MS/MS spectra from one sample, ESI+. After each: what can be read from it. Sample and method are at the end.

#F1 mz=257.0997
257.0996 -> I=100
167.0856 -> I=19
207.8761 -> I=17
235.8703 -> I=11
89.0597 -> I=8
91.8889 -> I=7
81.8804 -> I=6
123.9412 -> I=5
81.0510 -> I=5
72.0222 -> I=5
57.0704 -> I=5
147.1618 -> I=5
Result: Composition C10H18NaO6+; not identified further. This ion alone may not settle the call. Elutes at 2.1 min.

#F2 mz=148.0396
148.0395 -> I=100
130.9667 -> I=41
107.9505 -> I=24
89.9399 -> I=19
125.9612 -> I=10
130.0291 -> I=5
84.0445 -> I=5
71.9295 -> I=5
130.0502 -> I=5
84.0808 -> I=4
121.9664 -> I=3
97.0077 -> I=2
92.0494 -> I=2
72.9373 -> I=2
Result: Ion formula probably C8H6NO2+. This spectrum alone may not be enough to confirm it. Elutes at 2.1 min.

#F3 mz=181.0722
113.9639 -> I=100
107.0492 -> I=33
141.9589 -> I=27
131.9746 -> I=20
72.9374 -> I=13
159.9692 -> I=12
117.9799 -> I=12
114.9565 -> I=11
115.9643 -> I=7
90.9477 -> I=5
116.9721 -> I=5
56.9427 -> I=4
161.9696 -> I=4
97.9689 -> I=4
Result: Composition C7H9N4O2+; not identified further. This scan alone may not settle the call. Some main peaks are unassigned, so the spectrum may be mixed. Elutes at 2.1 min.

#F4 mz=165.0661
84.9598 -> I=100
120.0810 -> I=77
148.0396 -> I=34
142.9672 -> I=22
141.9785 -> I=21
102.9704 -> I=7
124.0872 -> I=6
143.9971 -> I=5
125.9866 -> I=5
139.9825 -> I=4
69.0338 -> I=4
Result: Losses from the precursor: NH3 to 148.0396. Elutes at 2.1 min.

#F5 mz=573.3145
70.0654 -> I=100 (C4H8N+)
112.0870 -> I=33 (C5H10N3+)
573.3155 -> I=19 (C27H41N8O6+ precursor)
157.1085 -> I=17 (C6H13N4O+)
195.1135 -> I=15 (C10H15N2O2+)
98.0601 -> I=14 (C5H8NO+)
155.0819 -> I=13 (C7H11N2O2+)
237.1352 -> I=12 (C11H17N4O2+)
140.0825 -> I=11 (C6H10N3O+)
320.1613 -> I=10
209.1403 -> I=10 (C10H17N4O+)
167.1181 -> I=8 (C9H15N2O+)
126.0553 -> I=8 (C6H8NO2+)
192.1137 -> I=7 (C10H14N3O+)
Result: Tentatively NC(N)=NCCCC(N)C(=O)N1CCCC1C(=O)N1CCCC1C(=O)NCC(=O)NC(Cc1ccccc1)C(=O)O or a related isomer (C27H40N8O6, [M+H]+). Likely class: Polypeptides. (p = 0.64). Elutes at 2.1 min.
Ranked candidates for C27H40N8O6 [M+H]+: NC(N)=NCCCC(N)C(=O)N1CCCC1C(=O)N1CCCC1C(=O)NCC(=O)NC(Cc1ccccc1)C(=O)O (0.64); not listed (0.36)

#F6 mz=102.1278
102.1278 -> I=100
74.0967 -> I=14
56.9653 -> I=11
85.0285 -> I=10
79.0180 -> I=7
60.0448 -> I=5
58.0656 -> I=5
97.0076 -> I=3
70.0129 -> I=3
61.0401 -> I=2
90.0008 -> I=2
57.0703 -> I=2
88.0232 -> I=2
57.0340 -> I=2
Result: Likely formula C6H15N ([M+H]+, ion C6H16N+). Elutes at 2.1 min.

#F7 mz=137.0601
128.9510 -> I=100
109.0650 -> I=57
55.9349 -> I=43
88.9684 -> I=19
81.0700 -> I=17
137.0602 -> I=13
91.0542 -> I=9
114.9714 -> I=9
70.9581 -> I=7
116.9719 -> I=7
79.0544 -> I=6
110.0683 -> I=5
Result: Composition C8H9O2+; not identified further. Some main peaks are unassigned, so the spectrum may be mixed. Elutes at 2.2 min.

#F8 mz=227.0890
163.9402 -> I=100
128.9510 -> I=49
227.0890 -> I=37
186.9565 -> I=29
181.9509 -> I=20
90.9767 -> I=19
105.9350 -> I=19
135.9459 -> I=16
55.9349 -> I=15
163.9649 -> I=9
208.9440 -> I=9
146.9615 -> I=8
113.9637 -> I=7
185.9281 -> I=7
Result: Reads as inorganic or metal-containing ion. (p = 0.80). Elutes at 2.2 min.

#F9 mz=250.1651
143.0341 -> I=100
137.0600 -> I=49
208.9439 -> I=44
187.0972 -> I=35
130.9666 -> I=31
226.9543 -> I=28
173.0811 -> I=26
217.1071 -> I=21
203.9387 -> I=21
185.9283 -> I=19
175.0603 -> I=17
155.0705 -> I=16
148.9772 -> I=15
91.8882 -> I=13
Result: Composition C11H24NO5+; not identified further. This scan alone may not settle the call. Some main peaks are unassigned, so the spectrum may be mixed. Elutes at 2.2 min.

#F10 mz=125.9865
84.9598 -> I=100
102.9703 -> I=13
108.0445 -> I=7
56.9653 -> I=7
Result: Reads as calcium adduct ion (CaC3H4NO2+). (p = 0.65). Elutes at 2.2 min.

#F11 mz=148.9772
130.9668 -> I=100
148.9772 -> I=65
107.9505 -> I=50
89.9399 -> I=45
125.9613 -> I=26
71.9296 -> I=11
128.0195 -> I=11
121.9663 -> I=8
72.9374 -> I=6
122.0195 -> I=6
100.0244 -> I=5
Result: Reads as inorganic or metal-containing ion. (p = 0.80). Elutes at 2.2 min.

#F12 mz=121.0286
79.0181 -> I=100 (C5H3O+ (C2H2O lost))
121.0286 -> I=69 (C7H5O2+ precursor)
65.0390 -> I=62 (C5H5+ (C2O2 lost))
61.0401 -> I=41
70.0129 -> I=40
88.0232 -> I=26
56.9653 -> I=18
93.0336 -> I=14 (C6H5O+ (CO lost))
97.0077 -> I=8
116.9664 -> I=7
62.9294 -> I=6
79.0544 -> I=6
61.0077 -> I=5
105.0701 -> I=5
Result: Tentatively Salicylic acid, O=C(O)c1ccccc1O (C7H6O3, [M+H-H2O]+). (p = 0.51). Elutes at 2.2 min.
Ranked candidates for C7H6O3 [M+H-H2O]+: Salicylic acid, O=C(O)c1ccccc1O (0.51); not listed (0.49)

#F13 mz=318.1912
318.1911 -> I=100 (C15H28NO6+ precursor)
175.0965 -> I=52 (C8H15O4+ (C7H13NO2 lost))
85.0285 -> I=52 (C4H5O2+)
157.0860 -> I=36 (C8H13O3+ (C7H15NO3 lost))
60.0812 -> I=21 (C3H10N+)
259.1172 -> I=20 (C12H19O6+ (C3H9N lost))
139.0759 -> I=14 (C8H11O2+ (C7H17NO4 lost))
83.0858 -> I=13 (C6H11+)
111.0807 -> I=9 (C7H11O+)
144.1023 -> I=6 (C7H14NO2+ (C8H14O4 lost))
125.0602 -> I=6 (C7H9O2+ (C8H19NO4 lost))
241.1071 -> I=5 (C12H17O5+ (C3H11NO lost))
74.0967 -> I=4 (C4H12N+)
259.1059 -> I=4
Result: A weak lead: CAR 8:1;O2, C15H27NO6, [M+H]+. (p = 0.67). Elutes at 2.2 min.

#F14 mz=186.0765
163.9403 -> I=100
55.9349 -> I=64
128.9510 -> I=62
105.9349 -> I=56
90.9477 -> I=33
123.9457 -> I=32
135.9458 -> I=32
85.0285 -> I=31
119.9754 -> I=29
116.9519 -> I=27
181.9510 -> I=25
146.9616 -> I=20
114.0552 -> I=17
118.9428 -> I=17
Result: Reads as inorganic or metal-containing ion. (p = 0.80). Elutes at 2.3 min.

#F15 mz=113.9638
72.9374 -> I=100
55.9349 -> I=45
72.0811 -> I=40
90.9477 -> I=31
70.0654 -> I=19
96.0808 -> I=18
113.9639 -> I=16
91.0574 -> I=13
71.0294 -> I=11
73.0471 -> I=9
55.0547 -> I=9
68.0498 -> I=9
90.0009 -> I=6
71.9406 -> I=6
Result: Reads as iron adduct ion (FeC2H4NO+). This scan alone may not settle the call. (p = 0.95). Elutes at 2.3 min.

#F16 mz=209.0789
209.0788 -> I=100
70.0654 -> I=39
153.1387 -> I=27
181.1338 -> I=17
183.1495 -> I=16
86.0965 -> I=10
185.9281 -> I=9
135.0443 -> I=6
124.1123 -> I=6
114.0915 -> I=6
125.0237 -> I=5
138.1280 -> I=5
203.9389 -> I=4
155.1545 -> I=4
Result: Fragments with one fitting formula: 70.0654 C4H8N+. Commonly read as 70.0654 (proline immonium), though other structures fit. Elutes at 2.3 min.

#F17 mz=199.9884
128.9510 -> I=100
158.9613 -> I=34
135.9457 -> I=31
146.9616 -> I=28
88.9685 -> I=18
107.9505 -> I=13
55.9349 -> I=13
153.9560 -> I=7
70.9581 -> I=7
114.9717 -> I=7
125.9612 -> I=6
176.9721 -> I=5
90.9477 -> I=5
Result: Reads as inorganic or metal-containing ion. (p = 0.80). Elutes at 2.4 min.

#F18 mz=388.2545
89.0597 -> I=100 (C4H9O2+)
133.0862 -> I=49 (C6H13O3+)
177.0549 -> I=33 (C10H9O3+)
371.2284 -> I=15 (C16H35O9+ (NH3 lost))
177.1123 -> I=10 (C8H17O4+)
175.0344 -> I=9
195.0656 -> I=9 (C10H11O4+ (C6H27NO5 lost))
236.8778 -> I=9
137.0601 -> I=7 (C8H9O2+)
87.0442 -> I=6 (C4H7O2+)
164.0545 -> I=5
193.8916 -> I=4
178.0581 -> I=4
90.0631 -> I=4
Result: [M+NH4]+ of C16H34O9; probably Octaethylene glycol, OCCOCCOCCOCCOCCOCCOCCOCCO or a near isomer. Likely class: Organooxygen compounds. (p = 0.89). Elutes at 2.4 min.
Ranked candidates for C16H34O9 [M+NH4]+: Octaethylene glycol, OCCOCCOCCOCCOCCOCCOCCOCCO (0.44); not listed (0.56)

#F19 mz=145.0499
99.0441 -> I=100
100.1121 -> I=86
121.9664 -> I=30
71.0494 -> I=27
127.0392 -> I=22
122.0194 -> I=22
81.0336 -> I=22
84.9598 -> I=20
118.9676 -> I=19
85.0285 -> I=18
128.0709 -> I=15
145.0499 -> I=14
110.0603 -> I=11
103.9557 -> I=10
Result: Composition C6H9O4+; not identified further. Elutes at 2.4 min.

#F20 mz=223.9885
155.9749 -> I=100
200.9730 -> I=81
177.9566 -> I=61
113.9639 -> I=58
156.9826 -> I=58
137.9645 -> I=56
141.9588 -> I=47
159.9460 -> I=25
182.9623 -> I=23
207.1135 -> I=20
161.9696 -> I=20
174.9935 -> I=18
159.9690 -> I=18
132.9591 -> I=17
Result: Reads as inorganic or metal-containing ion. (p = 0.80). Elutes at 2.4 min.

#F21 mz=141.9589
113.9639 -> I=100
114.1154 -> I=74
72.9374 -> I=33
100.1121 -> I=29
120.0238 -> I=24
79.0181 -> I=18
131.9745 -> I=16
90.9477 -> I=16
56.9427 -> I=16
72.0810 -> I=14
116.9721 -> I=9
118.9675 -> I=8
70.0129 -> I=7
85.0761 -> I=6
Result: Reads as inorganic or metal-containing ion. (p = 0.80). Elutes at 2.4 min.

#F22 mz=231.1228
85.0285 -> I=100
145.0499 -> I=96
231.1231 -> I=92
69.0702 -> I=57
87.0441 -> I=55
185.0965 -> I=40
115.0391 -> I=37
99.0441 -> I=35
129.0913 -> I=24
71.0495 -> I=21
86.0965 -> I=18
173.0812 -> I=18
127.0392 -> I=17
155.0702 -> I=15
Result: Losses from the precursor: C6H10O5 to 69.0702. Fragments with one fitting formula: 173.0812 C8H13O4+, 155.0702 C8H11O3+, 145.0499 C6H9O4+, 129.0913 C7H13O2+, 127.0392 C6H7O3+, 115.0391 C5H7O3+, 99.0441 C5H7O2+, 87.0441 C4H7O2+, 86.0965 C5H12N+, 85.0285 C4H5O2+, 71.0495 C4H7O+, 69.0702 C5H9+. Commonly read as 86.0965 (leucine or isoleucine immonium), though other structures fit. Elutes at 2.4 min.

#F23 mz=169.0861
109.0650 -> I=100 (C7H9O+ (C2H4O2 lost))
123.0807 -> I=55 (C8H11O+ (CH2O2 lost))
111.0442 -> I=53 (C6H7O2+ (C3H6O lost))
128.9713 -> I=53
146.9820 -> I=41
125.1077 -> I=40
81.0700 -> I=38 (C6H9+ (C3H4O3 lost))
124.1123 -> I=28
169.0862 -> I=27 (C9H13O3+ precursor)
127.0757 -> I=22 (C7H11O2+ (C2H2O lost))
100.1121 -> I=15
111.0805 -> I=14 (C7H11O+ (C2H2O2 lost))
151.0396 -> I=14
140.1311 -> I=13
Result: Likely formula C9H12O3 ([M+H]+, ion C9H13O3+). (p = 0.82). Elutes at 2.4 min.
Ranked candidates for C9H12O3 [M+H]+: 3,5-dimethyl-5-(2-oxopropyl)furan-2-one, CC(=O)CC1(C)C=C(C)C(=O)O1 (0.12); 3-methyl-2-(3-oxobutyl)-2H-furan-5-one, CC(=O)CCC1OC(=O)C=C1C (0.08); CC(=O)CCC1=C(C)COC1=O (in silico) (0.07); CC(=O)CC1OC(=O)C(C)=C1C (in silico) (0.03); not listed (0.70)

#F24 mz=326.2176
101.0598 -> I=100 (C5H9O2+)
103.0390 -> I=38 (C4H7O3+)
89.0598 -> I=36 (C4H9O2+)
175.0346 -> I=18
59.0496 -> I=15 (C3H7O+)
145.0863 -> I=11 (C7H13O3+ (C7H19NO4 lost))
87.0442 -> I=8 (C4H7O2+)
117.0548 -> I=8 (C5H9O3+)
57.0340 -> I=6 (C3H5O+)
147.0656 -> I=6 (C6H11O4+ (C8H21NO3 lost))
91.8886 -> I=6
103.0751 -> I=5 (C5H11O2+)
282.7935 -> I=5
281.1587 -> I=5
Result: Likely formula C14H28O7 ([M+NH4]+, ion C14H32NO7+). (p = 0.84). Elutes at 2.4 min.
Ranked candidates for C14H28O7 [M+NH4]+: CCOC(=O)CCOCCOCCOCCOCCOC (0.35); CCOCCOCCOCCOCCOCC(=O)OCC (in silico) (0.05); not listed (0.60)

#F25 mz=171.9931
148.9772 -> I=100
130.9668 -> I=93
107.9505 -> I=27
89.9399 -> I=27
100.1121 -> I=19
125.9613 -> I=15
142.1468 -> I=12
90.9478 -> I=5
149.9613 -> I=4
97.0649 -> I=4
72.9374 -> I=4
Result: Reads as inorganic or metal-containing ion. (p = 0.80). Elutes at 2.4 min.

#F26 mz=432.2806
89.0598 -> I=100 (C4H9O2+ (*CCOCCO))
133.0862 -> I=54 (C6H13O3+ (*CCOCCOCCO))
177.1125 -> I=14 (C8H17O4+ (*CCOCCOCCOCCO))
415.2539 -> I=7 (C18H39O10+ (NH3 lost))
87.0441 -> I=6 (C4H7O2+)
Result: [M+NH4]+ of C18H38O10, probably Nonaethylene glycol, OCCOCCOCCOCCOCCOCCOCCOCCOCCO. Likely class: Organooxygen compounds. (p = 0.88). Elutes at 2.4 min.
Ranked candidates for C18H38O10 [M+NH4]+: Nonaethylene glycol, OCCOCCOCCOCCOCCOCCOCCOCCOCCO (0.88); not listed (0.12)

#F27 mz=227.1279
123.0807 -> I=100 (C8H11O+ (C4H8O3 lost))
95.0856 -> I=37 (C7H11+ (C5H8O4 lost))
81.0700 -> I=34 (C6H9+ (C6H10O4 lost))
151.0755 -> I=33 (C9H11O2+ (C3H8O2 lost))
227.1279 -> I=27 (C12H19O4+ precursor)
163.9403 -> I=25
141.0914 -> I=22 (C8H13O2+ (C4H6O2 lost))
105.0700 -> I=19 (C8H9+ (C4H10O4 lost))
128.9511 -> I=16
79.0544 -> I=15 (C6H7+ (C6H12O4 lost))
186.9567 -> I=11
124.0840 -> I=10
187.0970 -> I=9 (C9H15O4+ (C3H4 lost))
169.0862 -> I=7 (C9H13O3+ (C3H6O lost))
Result: Likely formula C12H18O4 ([M+H]+, ion C12H19O4+). (p = 0.82). Elutes at 2.5 min.

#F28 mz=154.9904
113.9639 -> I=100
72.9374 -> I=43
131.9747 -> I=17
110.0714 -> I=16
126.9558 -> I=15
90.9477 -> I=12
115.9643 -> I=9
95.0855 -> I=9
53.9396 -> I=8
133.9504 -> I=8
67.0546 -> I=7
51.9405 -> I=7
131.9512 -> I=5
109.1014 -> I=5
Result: Reads as inorganic or metal-containing ion. (p = 0.80). Elutes at 2.5 min.

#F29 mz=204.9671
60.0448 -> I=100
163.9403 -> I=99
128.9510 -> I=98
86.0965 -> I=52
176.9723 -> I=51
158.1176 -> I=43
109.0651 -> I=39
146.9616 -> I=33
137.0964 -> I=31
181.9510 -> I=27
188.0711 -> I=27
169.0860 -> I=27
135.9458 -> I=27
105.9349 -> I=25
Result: Reads as iron adduct ion (FeC4H7NO5+). (p = 0.93). Elutes at 2.5 min.

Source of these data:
Source: Homo sapiens
Instrument: Q Exactive
Study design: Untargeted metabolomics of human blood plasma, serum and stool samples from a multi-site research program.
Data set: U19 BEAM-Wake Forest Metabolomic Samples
